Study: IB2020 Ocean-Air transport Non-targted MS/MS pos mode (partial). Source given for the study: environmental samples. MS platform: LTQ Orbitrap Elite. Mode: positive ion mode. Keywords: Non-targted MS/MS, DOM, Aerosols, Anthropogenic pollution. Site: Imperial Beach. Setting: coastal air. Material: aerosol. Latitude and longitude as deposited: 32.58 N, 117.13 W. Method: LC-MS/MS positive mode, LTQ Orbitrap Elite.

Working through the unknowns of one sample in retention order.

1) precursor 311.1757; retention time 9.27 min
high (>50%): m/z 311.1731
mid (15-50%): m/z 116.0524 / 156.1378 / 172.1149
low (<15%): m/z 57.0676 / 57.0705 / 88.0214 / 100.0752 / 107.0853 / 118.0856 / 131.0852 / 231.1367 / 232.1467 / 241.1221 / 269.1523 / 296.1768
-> Low-mass fragments fit 156.1378 C9H18NO+, 118.0856 C5H12NO2+, 100.0752 C5H10NO+. No confident formula. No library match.

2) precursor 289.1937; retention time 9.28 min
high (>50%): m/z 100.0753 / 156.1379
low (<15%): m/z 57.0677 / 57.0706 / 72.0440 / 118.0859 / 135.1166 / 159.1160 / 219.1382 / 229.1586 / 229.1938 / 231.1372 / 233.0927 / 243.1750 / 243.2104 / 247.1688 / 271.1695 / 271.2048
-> Low-mass fragments fit 156.1379 C9H18NO+, 118.0859 C5H12NO2+, 100.0753 C5H10NO+. Candidate ion formulas, none certain: C14H29N2O2S+ (score 0.36, explains 47%). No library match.

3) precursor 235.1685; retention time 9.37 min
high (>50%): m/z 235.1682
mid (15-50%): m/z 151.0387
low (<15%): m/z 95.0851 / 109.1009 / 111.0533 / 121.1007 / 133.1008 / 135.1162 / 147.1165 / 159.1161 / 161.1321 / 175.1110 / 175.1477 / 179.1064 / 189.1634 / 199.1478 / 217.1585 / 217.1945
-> Losses from the precursor: H2O to 217.1585, CH2O2 to 189.1634, C4H8 to 179.1064, C2H4O2 to 175.1477. Fragments: 217.1585 C15H21O+, 189.1634 C14H21+, 179.1064 C11H15O2+, 175.1477 C13H19+, 121.1007 C9H13+, 95.0851 C7H11+. C15H23O2+; most likely C15H22O2 as [M+H]+. No structure assigned.

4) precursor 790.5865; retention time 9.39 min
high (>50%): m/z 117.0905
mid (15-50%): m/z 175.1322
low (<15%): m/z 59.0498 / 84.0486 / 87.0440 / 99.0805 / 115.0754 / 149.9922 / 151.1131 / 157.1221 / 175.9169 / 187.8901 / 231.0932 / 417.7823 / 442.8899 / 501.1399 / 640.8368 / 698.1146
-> Tentatively CC(O)COC(C)COC(C)COC(C)COC(C)COC(C)COC(C)COC(C)COC(C)COC(C)COC(C)COC(C)COC(C)CO (C39H80O14, [M+NH4]+). A better scan would help confirm this.
Structure candidates for C39H80O14 [M+NH4]+, most likely first: CC(O)COC(C)COC(C)COC(C)COC(C)COC(C)COC(C)COC(C)COC(C)COC(C)COC(C)COC(C)COC(C)CO: 0.69 | none of these: 0.31

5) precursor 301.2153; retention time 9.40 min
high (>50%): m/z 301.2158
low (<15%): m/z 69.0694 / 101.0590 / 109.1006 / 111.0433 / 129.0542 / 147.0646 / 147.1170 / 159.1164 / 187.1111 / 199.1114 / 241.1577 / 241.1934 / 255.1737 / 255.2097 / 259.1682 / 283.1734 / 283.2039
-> Losses from the precursor: H2O to 283.2039, C3H6 to 259.1682, CH2O2 to 255.2097, C2H6O to 255.1737. The ion is C20H29O2+.

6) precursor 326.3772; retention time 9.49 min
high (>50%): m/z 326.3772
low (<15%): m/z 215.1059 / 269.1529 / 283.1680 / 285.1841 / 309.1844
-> Ion formula probably C22H48N+.

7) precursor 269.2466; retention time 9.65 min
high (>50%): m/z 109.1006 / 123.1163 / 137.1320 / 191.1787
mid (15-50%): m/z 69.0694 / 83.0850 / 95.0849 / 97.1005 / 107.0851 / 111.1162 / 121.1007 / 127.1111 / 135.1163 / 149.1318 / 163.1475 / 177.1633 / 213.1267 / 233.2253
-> Losses from the precursor: 2 H2O to 233.2253. Main product ions: 137.1320 C10H17+, 123.1163 C9H15+, 109.1006 C8H13+. C17H33O2+; most likely C17H32O2 as [M+H]+. No structure assigned.
Structure candidates for C17H32O2 [M+H]+, most likely first: CC(O)CC1C(C)(O)CCC2C(C)(C)CCCC21C: 0.12 | CC1CC(C)(C)C2CCC(C)(O)C(CCO)C2(C)C1: 0.03 | none of these: 0.85

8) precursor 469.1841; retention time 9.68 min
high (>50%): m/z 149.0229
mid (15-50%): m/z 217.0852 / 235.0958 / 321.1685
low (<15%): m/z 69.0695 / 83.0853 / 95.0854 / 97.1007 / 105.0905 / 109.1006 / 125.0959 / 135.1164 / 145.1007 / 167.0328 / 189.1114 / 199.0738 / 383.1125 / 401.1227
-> Low-mass fragments fit 125.0959 C8H13O+, 109.1006 C8H13+, 97.1007 C7H13+, 95.0854 C7H11+, 83.0853 C6H11+, 69.0695 C5H9+. No confident formula. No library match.

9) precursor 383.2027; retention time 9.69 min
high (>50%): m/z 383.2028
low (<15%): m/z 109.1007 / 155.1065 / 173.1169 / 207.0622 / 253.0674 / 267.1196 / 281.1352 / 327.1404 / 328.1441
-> Losses from the precursor: C4H8 to 327.1404. Assigned ions: 327.1404 C14H24NaO7+, 281.1352 C13H22NaO5+, 267.1196 C12H20NaO5+. [M+Na]+ of C18H32O7, probably Tributyl citrate, CCCCOC(=O)CC(O)(CC(=O)OCCCC)C(=O)OCCCC.
Structure candidates for C18H32O7 [M+Na]+, most likely first: Tributyl citrate, CCCCOC(=O)CC(O)(CC(=O)OCCCC)C(=O)OCCCC: 0.86 | tris(2-methylpropyl) 2-hydroxypropane-1,2,3-tricarboxylate, CC(C)COC(=O)CC(O)(CC(=O)OCC(C)C)C(=O)OCC(C)C: 0.06 | none of these: 0.08

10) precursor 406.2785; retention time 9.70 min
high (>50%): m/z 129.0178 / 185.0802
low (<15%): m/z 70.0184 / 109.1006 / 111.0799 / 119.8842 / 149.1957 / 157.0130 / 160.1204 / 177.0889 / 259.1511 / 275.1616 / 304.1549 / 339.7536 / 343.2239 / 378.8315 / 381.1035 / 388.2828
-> Low-mass fragments fit 157.0130 C6H5O5+, 129.0178 C5H5O4+, 111.0799 C7H11O+, 109.1006 C8H13+. No confident formula. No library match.

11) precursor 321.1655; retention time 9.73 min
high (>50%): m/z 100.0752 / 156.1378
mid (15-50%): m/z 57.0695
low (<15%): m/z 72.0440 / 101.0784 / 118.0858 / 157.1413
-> Low-mass fragments fit 156.1378 C9H18NO+, 118.0858 C5H12NO2+, 100.0752 C5H10NO+, 57.0695 C4H9+. Candidate ion formulas, none certain: C13H25N2O7+ (score 0.22, explains 87%); C14H29N2O2S2+ (score 0.14, explains 87%). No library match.

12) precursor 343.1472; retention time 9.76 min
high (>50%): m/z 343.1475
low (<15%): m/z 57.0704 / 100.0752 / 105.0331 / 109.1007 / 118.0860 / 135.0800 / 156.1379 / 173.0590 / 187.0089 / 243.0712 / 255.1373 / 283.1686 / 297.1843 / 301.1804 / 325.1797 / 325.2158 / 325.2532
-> Low-mass fragments fit 156.1379 C9H18NO+, 135.0800 C9H11O+, 118.0860 C5H12NO2+, 109.1007 C8H13+, 100.0752 C5H10NO+. No confident formula. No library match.

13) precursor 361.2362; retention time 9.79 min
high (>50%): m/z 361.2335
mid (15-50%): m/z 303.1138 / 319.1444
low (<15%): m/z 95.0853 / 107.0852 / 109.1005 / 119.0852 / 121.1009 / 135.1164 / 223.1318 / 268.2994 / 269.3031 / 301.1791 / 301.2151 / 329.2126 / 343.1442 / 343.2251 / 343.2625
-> Losses from the precursor: H2O to 343.2251, C2H4O2 to 301.2151. Low-mass fragments fit 135.1164 C10H15+, 121.1009 C9H13+, 119.0852 C9H11+, 109.1005 C8H13+, 107.0852 C8H11+, 95.0853 C7H11+. No confident formula. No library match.

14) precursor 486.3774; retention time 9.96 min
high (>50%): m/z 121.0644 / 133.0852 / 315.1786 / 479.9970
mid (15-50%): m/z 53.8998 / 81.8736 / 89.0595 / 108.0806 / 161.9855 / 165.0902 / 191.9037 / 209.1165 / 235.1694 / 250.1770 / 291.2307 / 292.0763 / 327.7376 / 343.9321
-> The ion is C27H52NO6+. A better scan would help confirm this.

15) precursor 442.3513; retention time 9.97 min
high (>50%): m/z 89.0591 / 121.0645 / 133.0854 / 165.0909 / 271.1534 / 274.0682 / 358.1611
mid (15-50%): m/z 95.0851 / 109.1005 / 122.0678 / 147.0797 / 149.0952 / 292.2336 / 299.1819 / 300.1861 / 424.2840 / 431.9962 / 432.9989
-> Ion formula probably C25H48NO5+. This ion alone may not settle the call.

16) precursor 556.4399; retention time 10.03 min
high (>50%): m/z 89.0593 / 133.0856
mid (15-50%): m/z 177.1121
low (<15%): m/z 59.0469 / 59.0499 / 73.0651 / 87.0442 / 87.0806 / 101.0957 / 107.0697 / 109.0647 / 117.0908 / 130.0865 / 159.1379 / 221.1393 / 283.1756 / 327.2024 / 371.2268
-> Main product ions: 371.2268 C16H35O9+, 177.1121 C8H17O4+, 133.0856 C6H13O3+, 117.0908 C6H13O2+, 89.0593 C4H9O2+, 59.0499 C3H7O+. [M+NH4]+ of C28H58O9; a weak lead is Octaethylene glycol monododecyl ether, CCCCCCCCCCCCOCCOCCOCCOCCOCCOCCOCCOCCO or something close to it.
Structure candidates for C28H58O9 [M+NH4]+, most likely first: Octaethylene glycol monododecyl ether, CCCCCCCCCCCCOCCOCCOCCOCCOCCOCCOCCOCCO: 0.62 | none of these: 0.38

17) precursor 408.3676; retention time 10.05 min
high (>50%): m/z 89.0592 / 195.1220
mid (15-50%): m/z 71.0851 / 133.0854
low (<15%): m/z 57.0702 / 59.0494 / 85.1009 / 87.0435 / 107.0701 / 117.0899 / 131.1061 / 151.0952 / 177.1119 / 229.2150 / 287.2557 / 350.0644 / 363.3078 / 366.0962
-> Fragment formulas: 195.1220 C8H19O5+, 151.0952 C6H15O4+, 131.1061 C7H15O2+, 107.0701 C4H11O3+, 85.1009 C6H13+, 71.0851 C5H11+. C22H50NO5+; most likely C22H46O5 as [M+NH4]+. No structure assigned.
Structure candidates for C22H46O5 [M+NH4]+, most likely first: 2-[2-[2-(2-tetradecoxyethoxy)ethoxy]ethoxy]ethanol, CCCCCCCCCCCCCCOCCOCCOCCOCCO: 0.23 | CCCCCCCCCCCCC(C)OCCOCCOCCOCCO (in silico): 0.03 | none of these: 0.74

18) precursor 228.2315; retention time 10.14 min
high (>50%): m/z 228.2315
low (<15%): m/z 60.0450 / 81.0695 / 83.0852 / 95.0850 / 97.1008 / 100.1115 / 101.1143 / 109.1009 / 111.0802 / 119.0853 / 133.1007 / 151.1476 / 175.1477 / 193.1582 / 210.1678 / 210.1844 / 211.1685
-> Fragment formulas: 109.1009 C8H13+, 95.0850 C7H11+. Ion formula probably C14H30NO+.

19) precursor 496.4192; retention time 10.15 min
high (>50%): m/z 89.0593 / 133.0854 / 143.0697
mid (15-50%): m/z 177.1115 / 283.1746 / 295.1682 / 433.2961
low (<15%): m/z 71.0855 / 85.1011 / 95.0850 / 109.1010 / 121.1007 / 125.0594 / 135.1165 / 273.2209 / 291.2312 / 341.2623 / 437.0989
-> Peaks explained: 283.1746 C12H27O7+, 143.0697 C7H11O3+. Ion formula probably C26H58NO7+.
Structure candidates for C26H54O7 [M+NH4]+, most likely first: 3,6,9,12,15,18-Hexaoxadotriacontan-1-ol, CCCCCCCCCCCCCCOCCOCCOCCOCCOCCOCCO: 0.32 | none of these: 0.68

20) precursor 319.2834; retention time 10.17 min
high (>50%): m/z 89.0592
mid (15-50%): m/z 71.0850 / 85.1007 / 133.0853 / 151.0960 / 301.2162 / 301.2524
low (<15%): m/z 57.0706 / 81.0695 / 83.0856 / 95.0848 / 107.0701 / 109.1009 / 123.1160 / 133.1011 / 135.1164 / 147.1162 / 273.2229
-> [M+H]+ of C18H38O4; a weak lead is Triethylene Glycol Monododecyl Ether, CCCCCCCCCCCCOCCOCCOCCO or something close to it.
Structure candidates for C18H38O4 [M+H]+, most likely first: Triethylene Glycol Monododecyl Ether, CCCCCCCCCCCCOCCOCCOCCO: 0.56 | none of these: 0.44

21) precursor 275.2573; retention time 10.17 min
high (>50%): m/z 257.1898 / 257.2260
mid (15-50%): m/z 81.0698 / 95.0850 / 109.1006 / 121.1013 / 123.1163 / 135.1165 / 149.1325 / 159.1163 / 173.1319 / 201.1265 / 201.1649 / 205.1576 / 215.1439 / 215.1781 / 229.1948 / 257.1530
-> The ion is C16H35O3+. A better scan would help confirm this.

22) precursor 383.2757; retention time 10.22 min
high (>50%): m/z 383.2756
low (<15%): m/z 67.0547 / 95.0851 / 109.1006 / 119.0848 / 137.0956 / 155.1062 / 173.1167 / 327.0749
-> Peaks explained: 173.1167 C9H17O3+, 155.1062 C9H15O2+, 119.0848 C9H11+, 109.1006 C8H13+, 95.0851 C7H11+, 67.0547 C5H7+. Ion formula probably C20H40NaO5+.

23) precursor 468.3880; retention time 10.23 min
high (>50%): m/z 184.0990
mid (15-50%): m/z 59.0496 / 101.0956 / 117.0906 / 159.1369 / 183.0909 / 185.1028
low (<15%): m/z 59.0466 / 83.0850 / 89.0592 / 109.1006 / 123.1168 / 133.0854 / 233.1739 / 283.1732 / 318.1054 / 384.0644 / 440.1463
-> C24H54NO7+; most likely C24H50O7 as [M+NH4]+. No structure assigned. Class: Organooxygen compounds. A better scan would help confirm this.
Structure candidates for C24H50O7 [M+NH4]+, most likely first: Hexaethylene glycol monododecyl ether, CCCCCCCCCCCCOCCOCCOCCOCCOCCOCCO: 0.47 | none of these: 0.53

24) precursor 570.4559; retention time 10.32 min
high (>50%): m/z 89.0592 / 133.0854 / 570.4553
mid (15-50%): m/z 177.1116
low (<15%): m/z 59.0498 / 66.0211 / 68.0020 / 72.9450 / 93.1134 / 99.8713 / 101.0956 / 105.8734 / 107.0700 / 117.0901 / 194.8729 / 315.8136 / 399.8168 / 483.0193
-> [M+NH4]+ of C29H60O9; a weak lead is CCCCCCCCCCCCCOCCOCCOCCOCCOCCOCCOCCOCCO or something close to it. A better scan would help confirm this.
Structure candidates for C29H60O9 [M+NH4]+, most likely first: CCCCCCCCCCCCCOCCOCCOCCOCCOCCOCCOCCOCCO: 0.37 | CC(C)CCCCCCCCCCOCCOCCOCCOCCOCCOCCOCCOCCO: 0.09 | none of these: 0.54

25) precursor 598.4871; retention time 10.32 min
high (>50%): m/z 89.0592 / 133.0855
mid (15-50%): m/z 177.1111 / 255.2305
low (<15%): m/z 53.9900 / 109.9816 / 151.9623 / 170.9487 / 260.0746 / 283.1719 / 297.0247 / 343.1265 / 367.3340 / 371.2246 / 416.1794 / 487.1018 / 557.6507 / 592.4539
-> [M+NH4]+ of C31H64O9; a weak lead is CCCCCCCCCCCCCCCOCCOCCOCCOCCOCCOCCOCCOCCO or something close to it. Class: Organooxygen compounds.
Structure candidates for C31H64O9 [M+NH4]+, most likely first: CCCCCCCCCCCCCCCOCCOCCOCCOCCOCCOCCOCCOCCO: 0.28 | CC(C)CCCC(C)CCCC(C)CCOCCOCCOCCOCCOCCOCCOCCOCCO: 0.05 | CCCCCCCCCCCCCOCC(C)OCC(C)OCCOCCOCCOCCOCCOCCO: 0.03 | none of these: 0.64
